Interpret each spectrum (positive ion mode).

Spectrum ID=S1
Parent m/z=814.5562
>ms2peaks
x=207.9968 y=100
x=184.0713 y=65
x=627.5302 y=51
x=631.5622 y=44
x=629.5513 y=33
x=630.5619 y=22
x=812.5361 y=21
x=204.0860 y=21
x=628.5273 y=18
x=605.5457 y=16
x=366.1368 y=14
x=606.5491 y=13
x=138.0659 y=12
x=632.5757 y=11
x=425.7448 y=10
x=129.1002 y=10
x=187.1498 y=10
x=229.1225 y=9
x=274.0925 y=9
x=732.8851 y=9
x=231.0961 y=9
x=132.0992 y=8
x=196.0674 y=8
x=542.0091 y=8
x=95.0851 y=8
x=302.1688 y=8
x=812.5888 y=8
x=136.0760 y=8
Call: Tentatively the lipid PS 36:0 (C42H82NO10P, [M+Na]+). It comes off at 5.8 min.
Peaks: 95.0851 C7H11+ | 136.0760 C8H10NO+ | 204.0860 C8H14NO5+ | 207.9968 C3H8NNaO6P+ | 229.1225 C15H17O2+ | 274.0925 C11H16NO7+ | 605.5457 C37H74NaO4+ | 629.5513 C41H73O4+ | 630.5619 C37H76NO6+

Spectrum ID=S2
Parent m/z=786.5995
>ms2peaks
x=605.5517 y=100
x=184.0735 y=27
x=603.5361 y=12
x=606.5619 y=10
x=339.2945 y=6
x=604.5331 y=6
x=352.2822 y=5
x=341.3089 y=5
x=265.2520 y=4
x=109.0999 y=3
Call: The ion is C44H85NO8P+. Class: Glycerophospholipids. A better scan would help confirm this. It comes off at 5.9 min.
Peaks: 265.2520 C18H33O+ | 352.2822 C21H38NO3+ | 603.5361 C42H69NO+• | 605.5517 C42H71NO+•

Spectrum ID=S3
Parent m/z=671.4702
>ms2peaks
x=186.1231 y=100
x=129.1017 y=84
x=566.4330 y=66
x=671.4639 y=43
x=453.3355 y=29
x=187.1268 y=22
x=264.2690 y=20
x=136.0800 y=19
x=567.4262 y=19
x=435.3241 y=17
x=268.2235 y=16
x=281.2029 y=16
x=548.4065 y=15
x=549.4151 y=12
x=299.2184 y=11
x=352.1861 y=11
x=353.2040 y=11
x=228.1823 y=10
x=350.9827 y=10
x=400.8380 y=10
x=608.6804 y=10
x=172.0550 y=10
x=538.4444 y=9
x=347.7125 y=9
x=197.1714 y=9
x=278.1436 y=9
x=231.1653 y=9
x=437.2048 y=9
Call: Ion C33H63N6O8+, likely [M+H]+ of C33H62N6O8; structure open. A better scan would help confirm this. It comes off at 5.9 min.
Peaks: 129.1017 C6H13N2O+ | 186.1231 C8H16N3O2+ | 264.2690 C18H34N+ | 299.2184 C13H27N6O2+ | 352.1861 C17H26N3O5+ | 548.4065 C31H54N3O5+ | 671.4639 precursor

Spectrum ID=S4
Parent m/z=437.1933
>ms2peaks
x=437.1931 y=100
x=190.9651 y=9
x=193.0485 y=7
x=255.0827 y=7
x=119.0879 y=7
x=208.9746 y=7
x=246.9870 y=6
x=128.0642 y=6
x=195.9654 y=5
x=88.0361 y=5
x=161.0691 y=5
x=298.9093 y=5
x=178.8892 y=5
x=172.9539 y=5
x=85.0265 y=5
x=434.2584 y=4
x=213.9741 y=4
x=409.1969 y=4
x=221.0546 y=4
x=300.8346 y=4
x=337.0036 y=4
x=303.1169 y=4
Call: Ion formula probably C24H30NaO6+. A better scan would help confirm this. It comes off at 5.9 min.

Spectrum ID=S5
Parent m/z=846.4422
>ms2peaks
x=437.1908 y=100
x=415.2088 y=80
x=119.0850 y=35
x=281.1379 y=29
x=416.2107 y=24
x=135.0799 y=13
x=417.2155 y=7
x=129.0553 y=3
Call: Ion formula probably C48H64NO12+. This ion alone may not settle the call. It comes off at 6.1 min.
Peaks: 119.0850 C9H11+ | 135.0799 C9H11O+ | 281.1379 C15H21O5+ | 415.2088 C24H31O6+

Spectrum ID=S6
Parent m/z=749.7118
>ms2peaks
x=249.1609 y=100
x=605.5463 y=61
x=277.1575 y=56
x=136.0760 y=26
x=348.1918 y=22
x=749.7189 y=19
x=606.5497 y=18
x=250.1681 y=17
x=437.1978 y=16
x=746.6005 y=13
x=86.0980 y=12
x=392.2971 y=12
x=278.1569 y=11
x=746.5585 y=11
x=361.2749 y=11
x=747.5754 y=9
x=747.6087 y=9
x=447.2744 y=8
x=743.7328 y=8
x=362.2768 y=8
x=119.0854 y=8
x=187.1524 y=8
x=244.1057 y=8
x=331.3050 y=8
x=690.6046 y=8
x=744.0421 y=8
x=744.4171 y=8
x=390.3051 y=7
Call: By mass alone: 136.0760 C8H10NO+, 119.0854 C9H11+. It comes off at 6.2 min.

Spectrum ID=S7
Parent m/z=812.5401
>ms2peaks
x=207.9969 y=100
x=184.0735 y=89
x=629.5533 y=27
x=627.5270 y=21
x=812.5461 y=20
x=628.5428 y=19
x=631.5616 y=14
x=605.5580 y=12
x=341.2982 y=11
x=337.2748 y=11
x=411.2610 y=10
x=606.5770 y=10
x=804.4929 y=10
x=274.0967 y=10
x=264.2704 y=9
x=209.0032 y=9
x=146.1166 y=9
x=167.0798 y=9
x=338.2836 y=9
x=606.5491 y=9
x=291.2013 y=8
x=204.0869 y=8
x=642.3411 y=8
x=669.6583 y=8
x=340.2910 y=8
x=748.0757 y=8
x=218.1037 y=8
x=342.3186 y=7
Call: Ion C44H79NO10P+, likely [M+H]+ of C44H78NO10P; structure open. Class: Glycerophospholipids. A better scan would help confirm this. It comes off at 6.2 min.
Peaks: 146.1166 C7H16NO2+ | 204.0869 C8H14NO5+ | 337.2748 C24H35N+• | 338.2836 C24H36N+ | 411.2610 C22H37NO6+• | 628.5428 C37H75NO4P+ | 631.5616 C41H75O4+ | 642.3411 C32H53NO10P+ | 812.5461 precursor

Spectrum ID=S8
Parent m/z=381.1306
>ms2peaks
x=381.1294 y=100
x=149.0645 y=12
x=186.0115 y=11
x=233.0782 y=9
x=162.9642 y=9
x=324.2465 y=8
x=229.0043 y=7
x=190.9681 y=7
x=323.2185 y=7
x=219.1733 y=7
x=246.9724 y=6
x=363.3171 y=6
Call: Ion formula probably C20H22NaO6+. It comes off at 6.4 min.

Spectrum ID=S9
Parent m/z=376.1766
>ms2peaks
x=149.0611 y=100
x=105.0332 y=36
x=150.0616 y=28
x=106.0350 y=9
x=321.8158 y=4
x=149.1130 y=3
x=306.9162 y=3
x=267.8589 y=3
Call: Ion formula probably C20H26NO6+. A better scan would help confirm this. It comes off at 6.4 min.

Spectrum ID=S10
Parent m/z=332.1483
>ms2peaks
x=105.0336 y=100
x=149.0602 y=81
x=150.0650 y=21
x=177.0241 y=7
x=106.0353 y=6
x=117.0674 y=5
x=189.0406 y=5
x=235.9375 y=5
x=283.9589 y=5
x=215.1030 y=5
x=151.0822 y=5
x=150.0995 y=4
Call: Best structure, with high confidence: Diethylene glycol dibenzoate, O=C(OCCOCCOC(=O)c1ccccc1)c1ccccc1 (C18H18O5, [M+NH4]+). Class: Benzene and substituted derivatives. A better scan would help confirm this. It comes off at 6.4 min.
Ranked candidates for C18H18O5 [M+NH4]+: Diethylene glycol dibenzoate, O=C(OCCOCCOC(=O)c1ccccc1)c1ccccc1, p=0.91 | something else, p=0.09
Peaks: 105.0336 C7H5O+ benzoyl | 149.0602 C9H9O2+

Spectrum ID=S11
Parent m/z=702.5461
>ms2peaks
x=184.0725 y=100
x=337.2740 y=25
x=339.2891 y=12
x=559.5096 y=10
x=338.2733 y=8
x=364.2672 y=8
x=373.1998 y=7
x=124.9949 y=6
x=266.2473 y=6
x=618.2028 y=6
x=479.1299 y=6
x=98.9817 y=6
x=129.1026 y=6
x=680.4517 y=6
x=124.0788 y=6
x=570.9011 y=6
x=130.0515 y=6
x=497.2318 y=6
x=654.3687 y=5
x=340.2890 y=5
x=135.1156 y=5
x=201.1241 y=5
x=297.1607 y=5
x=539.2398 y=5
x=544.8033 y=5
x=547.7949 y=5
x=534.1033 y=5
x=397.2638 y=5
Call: Ion formula probably C39H77NO7P+. Class: Glycerophospholipids. A better scan would help confirm this. It comes off at 6.5 min.
Peaks: 135.1156 C10H15+ | 266.2473 C17H32NO+ | 297.1607 C16H26O3P+ | 337.2740 C21H37O3+ | 339.2891 C21H39O3+

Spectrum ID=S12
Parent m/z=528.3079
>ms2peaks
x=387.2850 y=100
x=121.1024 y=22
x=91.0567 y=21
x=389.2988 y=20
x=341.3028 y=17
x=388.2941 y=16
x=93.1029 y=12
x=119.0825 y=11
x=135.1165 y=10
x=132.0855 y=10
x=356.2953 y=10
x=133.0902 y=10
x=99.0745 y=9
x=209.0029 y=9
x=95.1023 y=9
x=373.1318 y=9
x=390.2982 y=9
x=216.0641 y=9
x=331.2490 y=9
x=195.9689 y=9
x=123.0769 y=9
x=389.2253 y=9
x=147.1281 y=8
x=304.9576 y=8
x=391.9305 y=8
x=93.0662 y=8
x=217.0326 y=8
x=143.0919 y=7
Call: Ion formula probably C27H47NO7P+. It comes off at 6.6 min.

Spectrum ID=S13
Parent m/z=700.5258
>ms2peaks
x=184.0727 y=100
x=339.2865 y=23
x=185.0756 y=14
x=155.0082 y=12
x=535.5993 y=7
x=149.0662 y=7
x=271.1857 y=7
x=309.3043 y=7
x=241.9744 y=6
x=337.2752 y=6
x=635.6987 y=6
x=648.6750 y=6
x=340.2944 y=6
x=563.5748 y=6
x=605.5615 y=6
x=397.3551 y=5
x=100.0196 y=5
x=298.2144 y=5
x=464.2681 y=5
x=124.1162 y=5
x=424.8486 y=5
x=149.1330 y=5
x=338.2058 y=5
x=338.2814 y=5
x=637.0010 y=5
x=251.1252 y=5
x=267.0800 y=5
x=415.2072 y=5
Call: Ion formula probably C39H75NO7P+. Class: Glycerophospholipids. It comes off at 6.7 min.
Peaks: 149.1330 C11H17+ | 338.2814 C17H41NO3P+ | 563.5748 C38H75O2+

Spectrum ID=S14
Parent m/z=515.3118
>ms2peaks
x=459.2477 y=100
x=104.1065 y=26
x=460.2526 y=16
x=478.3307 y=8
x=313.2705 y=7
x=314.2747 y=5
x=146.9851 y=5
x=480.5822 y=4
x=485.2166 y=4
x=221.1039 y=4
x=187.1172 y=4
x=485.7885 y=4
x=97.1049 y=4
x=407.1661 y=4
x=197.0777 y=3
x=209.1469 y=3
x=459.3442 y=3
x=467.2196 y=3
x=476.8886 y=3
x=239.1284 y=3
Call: Neutral losses: C4H8 to 459.2477. By mass alone: 104.1065 C5H14NO+. It comes off at 6.7 min.

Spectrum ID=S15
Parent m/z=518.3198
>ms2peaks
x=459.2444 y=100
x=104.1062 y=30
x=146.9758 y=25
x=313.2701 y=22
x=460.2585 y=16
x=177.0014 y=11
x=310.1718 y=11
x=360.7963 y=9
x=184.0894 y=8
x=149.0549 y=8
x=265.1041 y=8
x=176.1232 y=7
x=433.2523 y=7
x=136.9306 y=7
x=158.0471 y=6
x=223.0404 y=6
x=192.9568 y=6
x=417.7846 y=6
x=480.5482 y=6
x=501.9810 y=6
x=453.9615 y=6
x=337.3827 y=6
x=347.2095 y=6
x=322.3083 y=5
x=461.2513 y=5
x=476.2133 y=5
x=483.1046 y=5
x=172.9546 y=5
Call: The ion is C24H50NNaO7P+. A better scan would help confirm this. It comes off at 6.7 min.

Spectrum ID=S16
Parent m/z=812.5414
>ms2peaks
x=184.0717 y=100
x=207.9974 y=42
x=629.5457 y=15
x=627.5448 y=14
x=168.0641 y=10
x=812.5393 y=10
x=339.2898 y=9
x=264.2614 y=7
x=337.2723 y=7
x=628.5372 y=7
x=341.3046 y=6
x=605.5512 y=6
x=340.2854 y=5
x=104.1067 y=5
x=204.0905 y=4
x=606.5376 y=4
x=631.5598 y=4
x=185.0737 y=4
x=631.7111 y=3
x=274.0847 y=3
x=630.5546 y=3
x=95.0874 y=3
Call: Ion C44H79NO10P+, likely [M+H]+ of C44H78NO10P; structure open. Class: Glycerophospholipids. It comes off at 6.7 min.
Peaks: 104.1067 C5H14NO+ | 168.0641 C8H10NO3+ | 337.2723 C21H37O3+ | 339.2898 C21H39O3+ | 341.3046 C21H41O3+ | 627.5448 C38H76O4P+ | 629.5457 C41H73O4+ | 812.5393 precursor

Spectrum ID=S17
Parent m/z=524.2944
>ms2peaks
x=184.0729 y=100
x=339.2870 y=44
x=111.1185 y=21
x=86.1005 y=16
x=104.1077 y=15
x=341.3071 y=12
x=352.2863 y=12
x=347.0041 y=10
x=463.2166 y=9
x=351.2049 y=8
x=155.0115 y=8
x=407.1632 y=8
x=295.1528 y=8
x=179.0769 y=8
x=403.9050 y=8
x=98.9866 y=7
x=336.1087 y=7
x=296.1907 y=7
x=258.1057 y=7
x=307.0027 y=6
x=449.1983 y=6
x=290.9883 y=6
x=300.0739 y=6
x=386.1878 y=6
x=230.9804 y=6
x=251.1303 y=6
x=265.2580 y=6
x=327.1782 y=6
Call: Unassigned. It comes off at 6.8 min.

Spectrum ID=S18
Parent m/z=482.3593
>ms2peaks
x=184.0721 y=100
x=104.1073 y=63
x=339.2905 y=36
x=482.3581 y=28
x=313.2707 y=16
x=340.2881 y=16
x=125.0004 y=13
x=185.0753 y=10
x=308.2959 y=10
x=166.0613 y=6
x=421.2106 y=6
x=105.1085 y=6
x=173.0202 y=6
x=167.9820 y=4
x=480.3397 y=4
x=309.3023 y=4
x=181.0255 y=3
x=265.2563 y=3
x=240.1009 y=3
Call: Likely the lipid LPC O-16:0 (C24H52NO6P, [M+H]+). It comes off at 6.9 min.
Peaks: 104.1073 C5H14NO+ | 125.0004 C2H6O4P+ | 166.0613 C5H13NO3P+ | 173.0202 C3H10O6P+ | 482.3581 precursor

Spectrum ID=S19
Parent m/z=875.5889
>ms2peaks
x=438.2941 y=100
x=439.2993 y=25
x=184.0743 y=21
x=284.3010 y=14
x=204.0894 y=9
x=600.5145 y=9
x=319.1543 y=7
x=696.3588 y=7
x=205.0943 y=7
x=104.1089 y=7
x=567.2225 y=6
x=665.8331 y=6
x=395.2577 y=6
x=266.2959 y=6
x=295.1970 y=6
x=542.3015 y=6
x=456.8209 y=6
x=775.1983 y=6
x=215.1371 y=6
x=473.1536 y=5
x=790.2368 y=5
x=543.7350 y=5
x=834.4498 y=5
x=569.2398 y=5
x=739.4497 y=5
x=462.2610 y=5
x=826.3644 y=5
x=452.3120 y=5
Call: Tentatively the lipid LPE O-16:1 (C21H44NO6P, [2M+H]+). This ion alone may not settle the call. It comes off at 6.9 min.
Peaks: 452.3120 C22H47NO6P+ | 542.3015 C24H50NO8P2+

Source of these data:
Organism: Homo sapiens
Mass spectrometer: maXis
Study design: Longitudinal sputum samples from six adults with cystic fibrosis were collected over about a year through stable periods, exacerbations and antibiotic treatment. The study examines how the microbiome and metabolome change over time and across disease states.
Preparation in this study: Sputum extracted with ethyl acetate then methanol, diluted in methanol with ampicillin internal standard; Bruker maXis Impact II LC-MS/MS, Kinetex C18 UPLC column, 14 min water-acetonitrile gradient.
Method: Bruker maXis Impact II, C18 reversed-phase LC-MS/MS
Material: sputum
Extract: ethyl acetate and methanol
Clinical group: cystic fibrosis
Project: Longitudinal CF Sputum Samples
Accession: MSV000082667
